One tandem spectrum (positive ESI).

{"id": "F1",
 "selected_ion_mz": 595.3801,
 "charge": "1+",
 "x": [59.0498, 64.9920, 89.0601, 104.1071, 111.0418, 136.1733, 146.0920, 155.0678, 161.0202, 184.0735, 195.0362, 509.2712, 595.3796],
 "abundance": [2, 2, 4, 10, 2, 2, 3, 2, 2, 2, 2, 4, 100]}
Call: Ion formula probably C31H56NaO9+. Another ion of the same compound would help confirm this. Observed at 201 s.

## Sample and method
Source: Homo sapiens
Acquired on: Q-Exactive MS
Study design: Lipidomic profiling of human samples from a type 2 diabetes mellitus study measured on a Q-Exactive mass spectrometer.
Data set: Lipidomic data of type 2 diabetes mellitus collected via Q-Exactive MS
Keywords: metabolomics
